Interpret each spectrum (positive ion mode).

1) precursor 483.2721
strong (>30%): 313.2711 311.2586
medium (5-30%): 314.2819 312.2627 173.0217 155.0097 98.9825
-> Tentatively the lipid LPG 16:1 (C22H43O9P, [M+H]+). RT 7.0 min.
Peaks: 313.2711 C19H37O3+ | 311.2586 C19H35O3+ | 155.0097 C3H8O5P+

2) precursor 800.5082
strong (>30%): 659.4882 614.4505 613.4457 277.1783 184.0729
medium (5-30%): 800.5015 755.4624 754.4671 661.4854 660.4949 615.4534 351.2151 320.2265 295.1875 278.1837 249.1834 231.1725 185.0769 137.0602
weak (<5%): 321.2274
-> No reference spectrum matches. No confident formula. Neutral losses: C2H8NO4P to 659.4882. Small ions: 137.0602 C8H9O2+. RT 8.9 min.

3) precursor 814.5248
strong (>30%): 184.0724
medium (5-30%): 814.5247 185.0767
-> Tentative composition C43H77NO11P+. RT 8.1 min.
Peaks: 814.5247 precursor | 184.0724 C5H15NO4P+

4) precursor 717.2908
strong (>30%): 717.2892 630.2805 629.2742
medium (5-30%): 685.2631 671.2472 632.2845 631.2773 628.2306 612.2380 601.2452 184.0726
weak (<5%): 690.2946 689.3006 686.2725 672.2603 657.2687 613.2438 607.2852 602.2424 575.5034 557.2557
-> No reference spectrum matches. No confident formula. Neutral losses: CH4O to 685.2631, C2H6O to 671.2472, C2H4O2 to 657.2687. RT 9.3 min.

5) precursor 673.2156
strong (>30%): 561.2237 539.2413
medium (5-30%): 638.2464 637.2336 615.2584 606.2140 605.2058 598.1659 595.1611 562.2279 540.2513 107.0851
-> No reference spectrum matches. No confident formula. Neutral losses: HCl to 637.2336. Small ions: 107.0851 C8H11+. RT 8.8 min.

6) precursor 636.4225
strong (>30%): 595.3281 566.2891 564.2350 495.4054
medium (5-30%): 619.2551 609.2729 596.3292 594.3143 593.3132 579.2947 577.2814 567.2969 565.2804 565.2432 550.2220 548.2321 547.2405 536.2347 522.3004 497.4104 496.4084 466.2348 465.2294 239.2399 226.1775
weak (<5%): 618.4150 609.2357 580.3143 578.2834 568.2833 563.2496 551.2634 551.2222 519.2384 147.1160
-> Ion formula C32H63NO9P+; adduct and structure open. Much of the strong signal is not assigned to this ion. RT 8.4 min.

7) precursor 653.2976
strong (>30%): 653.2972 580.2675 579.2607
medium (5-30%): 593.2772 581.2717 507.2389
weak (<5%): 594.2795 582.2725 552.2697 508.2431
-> Tentative composition C37H41N4O7+. This scan alone may not settle the call. RT 8.4 min.
Peaks: 653.2972 precursor | 593.2772 C35H37N4O5+ | 580.2675 C36H38NO6+ | 579.2607 C34H35N4O5+ | 507.2389 C31H31N4O3+

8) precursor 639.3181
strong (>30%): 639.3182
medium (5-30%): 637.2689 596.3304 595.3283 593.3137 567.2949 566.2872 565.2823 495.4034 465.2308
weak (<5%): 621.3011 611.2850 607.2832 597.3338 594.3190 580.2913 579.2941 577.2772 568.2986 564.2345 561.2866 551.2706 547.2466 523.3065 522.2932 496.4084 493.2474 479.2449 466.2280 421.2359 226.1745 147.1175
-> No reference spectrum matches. No confident formula. Neutral losses: CO2 to 595.3283, CH2O2 to 593.3137, C2H4O2 to 579.2941. RT 8.4 min.

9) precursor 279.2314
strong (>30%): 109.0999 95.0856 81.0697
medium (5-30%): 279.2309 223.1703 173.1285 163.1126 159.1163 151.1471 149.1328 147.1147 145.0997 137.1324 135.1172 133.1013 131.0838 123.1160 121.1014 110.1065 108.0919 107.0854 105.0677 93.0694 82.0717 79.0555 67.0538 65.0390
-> Probably FA 18:3, C18H30O2, as [M+H]+. RT 8.2 min.
Peaks: 279.2309 precursor | 151.1471 C11H19+ | 149.1328 C11H17+ | 145.0997 C11H13+ | 137.1324 C10H17+ | 135.1172 C10H15+ | 133.1013 C10H13+ | 123.1160 C9H15+ | 121.1014 C9H13+ | 109.0999 C8H13+ | 107.0854 C8H11+ | 95.0856 C7H11+ | 93.0694 C7H9+ | 81.0697 C6H9+ | 67.0538 C5H7+ | 65.0390 C5H5+

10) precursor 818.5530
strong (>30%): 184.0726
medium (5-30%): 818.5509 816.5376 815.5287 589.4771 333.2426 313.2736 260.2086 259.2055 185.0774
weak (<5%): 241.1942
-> C43H81NO11P+; most likely C43H80NO11P as [M+H]+. No structure assigned. Likely class: Glycerophospholipids. RT 9.4 min.
Peaks: 818.5509 precursor | 589.4771 C37H65O5+ | 333.2426 C21H33O3+ | 313.2736 C19H37O3+ | 259.2055 C18H27O+ | 241.1942 C18H25+ | 184.0726 C5H15NO4P+

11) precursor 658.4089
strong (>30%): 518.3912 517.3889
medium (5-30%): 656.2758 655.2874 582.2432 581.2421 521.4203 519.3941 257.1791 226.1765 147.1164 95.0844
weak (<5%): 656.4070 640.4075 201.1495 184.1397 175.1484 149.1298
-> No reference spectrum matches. No confident formula. Neutral losses: C2H8NO4P to 517.3889. Small ions: 147.1164 C11H15+. RT 7.8 min.

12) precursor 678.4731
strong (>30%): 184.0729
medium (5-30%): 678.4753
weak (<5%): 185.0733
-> Probably PC 27:1;O, C35H68NO9P, as [M+H]+. RT 8.5 min.
Peaks: 678.4753 precursor | 184.0729 C5H15NO4P+

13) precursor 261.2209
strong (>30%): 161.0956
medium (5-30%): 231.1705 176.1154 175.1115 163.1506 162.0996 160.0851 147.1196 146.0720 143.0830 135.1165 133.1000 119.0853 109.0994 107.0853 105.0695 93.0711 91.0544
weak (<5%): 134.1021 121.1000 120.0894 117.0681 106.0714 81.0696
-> Tentative composition C18H29O+. RT 6.9 min.
Peaks: 175.1115 C12H15O+ | 161.0956 C11H13O+ | 135.1165 C10H15+ | 133.1000 C10H13+ | 121.1000 C9H13+ | 119.0853 C9H11+ | 107.0853 C8H11+ | 105.0695 C8H9+ | 91.0544 C7H7+ | 81.0696 C6H9+

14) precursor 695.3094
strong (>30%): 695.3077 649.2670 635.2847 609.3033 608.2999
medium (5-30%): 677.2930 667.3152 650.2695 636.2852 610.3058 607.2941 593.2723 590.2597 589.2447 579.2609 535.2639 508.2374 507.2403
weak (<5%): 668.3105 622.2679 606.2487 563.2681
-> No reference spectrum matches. No confident formula. Neutral losses: C2H6O to 649.2670, C2H4O2 to 635.2847. RT 9.3 min.

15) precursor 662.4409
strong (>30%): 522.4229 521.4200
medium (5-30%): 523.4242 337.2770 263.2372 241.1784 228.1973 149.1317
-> C34H65NO9P+; most likely C34H64NO9P as [M+H]+. No structure assigned. RT 7.8 min.
Peaks: 521.4200 C32H57O5+ | 263.2372 C18H31O+ | 241.1784 C14H25O3+ | 149.1317 C11H17+

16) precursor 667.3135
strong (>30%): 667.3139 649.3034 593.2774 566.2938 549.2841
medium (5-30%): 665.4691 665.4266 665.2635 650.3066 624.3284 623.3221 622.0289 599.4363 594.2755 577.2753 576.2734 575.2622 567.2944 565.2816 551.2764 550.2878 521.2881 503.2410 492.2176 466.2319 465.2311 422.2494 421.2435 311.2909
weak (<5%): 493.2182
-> C38H43N4O7+; most likely C38H42N4O7 as [M+H]+. No structure assigned. Likely class: Tetrapyrroles and derivatives. RT 9.6 min.
Possible structures for C38H42N4O7 [M+H]+ (probability): 0.44 C=Cc1c(C)c2cc3nc(c4c5nc(cc6[nH]c(cc1[nH]2)c(C)c6CC)C(C)=C5C(=O)OC4(O)C(=O)OCC)C(CCC(=O)OCC)C3C | 0.06 COC(=O)CCC1=C(C)C2=NC1=CC1=NC(=Cc3[nH]c(c(=C(C)O)c3C)=CC3=NC(=C2)C(CCC(=O)OC)=C3C)C(C)=C1CCC(=O)OC | 0.04 CCOC(=O)CC(O)=c1c(C)c2[nH]c1=CC1=NC(=CC3=NC(=CC4=NC(=C2)C(C)=C4CCC(=O)OC)C(CCC(=O)OC)=C3C)C(C)=C1C | 0.46 something else
Peaks: 667.3139 precursor | 649.3034 C38H41N4O6+ | 623.3221 C37H43N4O5+ | 593.2774 C35H37N4O5+ | 576.2734 C37H38NO5+ | 575.2622 C35H35N4O4+ | 565.2816 C34H37N4O4+ | 466.2319 C26H32N3O5+ | 465.2311 C22H33N4O7+ | 421.2435 C21H33N4O5+

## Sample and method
Source given for the study: food metagenome
Mass spectrometer: maXis
Preparation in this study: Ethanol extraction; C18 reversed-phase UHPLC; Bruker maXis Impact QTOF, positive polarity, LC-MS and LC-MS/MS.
Method: C18 RP-UHPLC, maXis Impact, positive mode
Food: spinach salad
Setting: New York food
Extract: ethanol
Material: food
Data set: UrbanizationGradient Foods
Accession: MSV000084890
